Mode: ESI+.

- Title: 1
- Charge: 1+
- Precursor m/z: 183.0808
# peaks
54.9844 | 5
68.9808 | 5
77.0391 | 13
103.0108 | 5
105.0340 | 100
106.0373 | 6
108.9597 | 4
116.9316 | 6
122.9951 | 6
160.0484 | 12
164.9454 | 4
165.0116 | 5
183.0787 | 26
Precursor loses C6H6 to 105.0340. Ranked ion formulas (unconfirmed): C13H11O+ (score 0.55, explains 28%). Under C13H11O+: fragment formulas: 105.0340 C7H5O+, 77.0391 C6H5+. tR 809 s.

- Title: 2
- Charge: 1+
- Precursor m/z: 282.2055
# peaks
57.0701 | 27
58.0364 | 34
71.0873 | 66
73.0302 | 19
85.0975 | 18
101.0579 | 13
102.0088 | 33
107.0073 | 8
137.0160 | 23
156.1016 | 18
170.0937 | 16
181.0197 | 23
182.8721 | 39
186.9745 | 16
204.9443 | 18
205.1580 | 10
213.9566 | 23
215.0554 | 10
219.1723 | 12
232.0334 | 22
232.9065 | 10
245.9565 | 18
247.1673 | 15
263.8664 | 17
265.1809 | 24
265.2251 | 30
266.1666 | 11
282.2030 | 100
Precursor loses H2O + NH3 to 247.1673. tR 845 s.

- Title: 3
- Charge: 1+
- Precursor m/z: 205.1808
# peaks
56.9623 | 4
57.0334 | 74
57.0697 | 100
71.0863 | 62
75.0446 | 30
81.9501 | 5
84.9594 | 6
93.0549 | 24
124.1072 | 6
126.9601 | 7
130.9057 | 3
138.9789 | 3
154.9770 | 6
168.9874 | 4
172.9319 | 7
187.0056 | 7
Likely the lipid MG O-8:0 (C11H24O3, [M+H]+). Estimated probability 0.74. tR 846 s.
Annotated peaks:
  57.0334 C3H5O+
  57.0697 C4H9+
  71.0863 C5H11+
  75.0446 C3H7O2+
  93.0549 C3H9O3+

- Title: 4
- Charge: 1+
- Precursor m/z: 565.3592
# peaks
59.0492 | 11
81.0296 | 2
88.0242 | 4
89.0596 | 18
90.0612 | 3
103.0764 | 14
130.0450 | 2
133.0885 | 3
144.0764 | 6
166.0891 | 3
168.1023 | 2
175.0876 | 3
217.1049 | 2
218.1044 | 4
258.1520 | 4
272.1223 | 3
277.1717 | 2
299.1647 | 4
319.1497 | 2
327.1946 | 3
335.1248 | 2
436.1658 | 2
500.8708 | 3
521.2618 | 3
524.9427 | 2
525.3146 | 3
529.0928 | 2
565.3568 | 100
No confident match or formula. tR 848 s.

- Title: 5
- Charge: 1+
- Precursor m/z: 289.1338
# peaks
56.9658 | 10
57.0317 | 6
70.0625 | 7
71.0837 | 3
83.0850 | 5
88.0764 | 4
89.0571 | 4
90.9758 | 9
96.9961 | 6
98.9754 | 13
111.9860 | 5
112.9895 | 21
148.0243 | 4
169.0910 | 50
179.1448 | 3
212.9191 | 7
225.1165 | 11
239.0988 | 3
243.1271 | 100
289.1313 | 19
Precursor loses CH2O2 to 243.1271, CH2O2 + H2O to 225.1165. tR 845 s.

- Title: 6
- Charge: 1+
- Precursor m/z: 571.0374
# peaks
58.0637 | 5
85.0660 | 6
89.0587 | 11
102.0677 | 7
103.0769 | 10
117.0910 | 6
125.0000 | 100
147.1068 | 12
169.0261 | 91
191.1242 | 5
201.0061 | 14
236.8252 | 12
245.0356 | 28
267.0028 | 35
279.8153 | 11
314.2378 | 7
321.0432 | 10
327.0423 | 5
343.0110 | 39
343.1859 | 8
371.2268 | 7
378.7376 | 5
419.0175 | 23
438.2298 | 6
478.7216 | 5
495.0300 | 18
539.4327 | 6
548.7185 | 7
C16H33Cl4O9P2+; most likely C16H32Cl4O9P2 as [M+H]+. No structure assigned. Class: Organic phosphoric acids and derivatives. Estimated probability 0.74. tR 854 s.
Structure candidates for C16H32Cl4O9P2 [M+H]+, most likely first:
  22% CC(Cl)COP(=O)(OCCOCCOP(=O)(OCC(C)Cl)OCC(C)Cl)OCC(C)Cl
  19% CC(CCl)OP(=O)(OCCOCCOP(=O)(OC(C)CCl)OC(C)CCl)OC(C)CCl
  4% O=P(OCCCCl)(OCCCCl)OCCOCCOP(=O)(OCCCCl)OCCCCl
  55% not listed
Annotated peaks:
  117.0910 C6H13O2+

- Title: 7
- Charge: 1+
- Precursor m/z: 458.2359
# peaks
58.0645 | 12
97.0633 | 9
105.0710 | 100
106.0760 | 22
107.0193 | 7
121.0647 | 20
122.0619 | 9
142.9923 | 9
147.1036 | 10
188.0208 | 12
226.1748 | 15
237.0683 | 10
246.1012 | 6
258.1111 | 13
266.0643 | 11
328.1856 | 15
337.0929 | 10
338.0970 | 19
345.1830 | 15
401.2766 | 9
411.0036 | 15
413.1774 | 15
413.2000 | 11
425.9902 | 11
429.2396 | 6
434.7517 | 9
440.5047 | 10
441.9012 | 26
Precursor loses C2H7N to 413.1774. tR 805 s.

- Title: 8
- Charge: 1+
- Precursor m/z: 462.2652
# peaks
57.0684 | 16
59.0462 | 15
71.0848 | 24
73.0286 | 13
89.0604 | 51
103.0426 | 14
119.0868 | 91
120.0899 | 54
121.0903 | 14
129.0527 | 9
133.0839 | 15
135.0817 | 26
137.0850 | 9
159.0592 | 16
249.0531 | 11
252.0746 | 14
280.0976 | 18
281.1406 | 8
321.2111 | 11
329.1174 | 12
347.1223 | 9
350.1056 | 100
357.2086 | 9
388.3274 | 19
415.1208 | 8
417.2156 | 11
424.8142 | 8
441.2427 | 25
No annotation. tR 866 s.

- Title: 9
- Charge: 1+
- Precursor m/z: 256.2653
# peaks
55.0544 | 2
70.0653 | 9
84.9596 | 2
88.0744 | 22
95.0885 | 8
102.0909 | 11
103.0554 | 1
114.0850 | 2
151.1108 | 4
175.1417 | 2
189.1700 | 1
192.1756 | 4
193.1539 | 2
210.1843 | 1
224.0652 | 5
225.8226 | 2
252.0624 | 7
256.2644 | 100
Ion formula C16H34NO+; adduct and structure open. This scan alone may not settle the call. tR 825 s.

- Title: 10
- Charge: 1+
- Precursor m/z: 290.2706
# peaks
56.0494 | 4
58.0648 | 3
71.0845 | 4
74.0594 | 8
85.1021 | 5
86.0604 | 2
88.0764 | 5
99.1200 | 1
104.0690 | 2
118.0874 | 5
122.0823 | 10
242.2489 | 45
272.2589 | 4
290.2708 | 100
C16H36NO3+; most likely C16H35NO3 as [M+H]+. No structure assigned. Class: Organonitrogen compounds. Estimated probability 0.89. tR 835 s.
Structure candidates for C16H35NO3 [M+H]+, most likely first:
  49% N,N-bis(2-hydroxyethyl)dodecan-1-amine oxide, CCCCCCCCCCCC[N+]([O-])(CCO)CCO
  51% not listed
Annotated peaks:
  56.0494 C3H6N+
  58.0648 C3H8N+
  74.0594 C3H8NO+
  85.1021 C6H13+
  86.0604 C4H8NO+
  88.0764 C4H10NO+
  118.0874 C5H12NO2+
  122.0823 C4H12NO3+
  242.2489 C15H32NO+ loss of CH4O2
  272.2589 C16H34NO2+ loss of H2O
  290.2708 C16H36NO3+ precursor

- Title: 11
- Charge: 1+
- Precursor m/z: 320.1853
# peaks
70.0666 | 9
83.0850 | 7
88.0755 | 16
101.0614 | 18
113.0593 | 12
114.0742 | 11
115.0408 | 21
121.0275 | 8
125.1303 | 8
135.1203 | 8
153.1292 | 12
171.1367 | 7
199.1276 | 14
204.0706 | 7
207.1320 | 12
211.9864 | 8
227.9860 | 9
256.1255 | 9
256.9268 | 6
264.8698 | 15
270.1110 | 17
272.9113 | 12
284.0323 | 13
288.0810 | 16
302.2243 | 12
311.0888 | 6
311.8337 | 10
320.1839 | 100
Not annotated. tR 818 s.

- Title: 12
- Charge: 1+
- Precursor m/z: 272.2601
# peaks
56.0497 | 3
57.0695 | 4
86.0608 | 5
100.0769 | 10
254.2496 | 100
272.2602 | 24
Ion formula C16H34NO2+; adduct and structure open. This scan alone may not settle the call. tR 828 s.

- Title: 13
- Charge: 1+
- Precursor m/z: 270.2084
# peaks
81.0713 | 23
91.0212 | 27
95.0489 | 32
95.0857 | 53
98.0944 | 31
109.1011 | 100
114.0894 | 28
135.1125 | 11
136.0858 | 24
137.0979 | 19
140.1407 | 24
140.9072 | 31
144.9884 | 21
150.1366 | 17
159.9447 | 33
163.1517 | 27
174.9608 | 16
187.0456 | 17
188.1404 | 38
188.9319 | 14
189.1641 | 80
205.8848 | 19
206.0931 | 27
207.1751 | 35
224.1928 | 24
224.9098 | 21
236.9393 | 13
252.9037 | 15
Ranked ion formulas (unconfirmed): C15H28NO3+ (score 0.24, explains 38%). tR 870 s.

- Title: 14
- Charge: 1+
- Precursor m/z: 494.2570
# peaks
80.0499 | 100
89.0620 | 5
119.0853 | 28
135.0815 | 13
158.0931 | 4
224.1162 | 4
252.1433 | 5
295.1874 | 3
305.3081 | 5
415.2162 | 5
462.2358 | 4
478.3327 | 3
Unknown. tR 864 s.

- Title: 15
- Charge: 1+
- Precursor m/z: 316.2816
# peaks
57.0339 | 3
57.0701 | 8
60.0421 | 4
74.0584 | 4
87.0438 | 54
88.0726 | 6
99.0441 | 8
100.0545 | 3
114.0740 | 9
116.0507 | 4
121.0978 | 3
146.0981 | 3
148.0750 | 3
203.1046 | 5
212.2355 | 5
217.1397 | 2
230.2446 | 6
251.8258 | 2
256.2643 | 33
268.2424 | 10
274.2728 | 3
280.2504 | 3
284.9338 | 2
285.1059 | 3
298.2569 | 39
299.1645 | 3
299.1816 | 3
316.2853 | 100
Not annotated. tR 838 s.

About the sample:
Organism: Mus musculus
Acquired on: 6545 Q-TOF LC/MS
Health: healthy
Material: bronchoalveolar lavage fluid
Treatment: untreated
Latitude and longitude as deposited: 40.00 N, 83.02 W
Extract: chloroform-methanol-water (1:3:1)
Data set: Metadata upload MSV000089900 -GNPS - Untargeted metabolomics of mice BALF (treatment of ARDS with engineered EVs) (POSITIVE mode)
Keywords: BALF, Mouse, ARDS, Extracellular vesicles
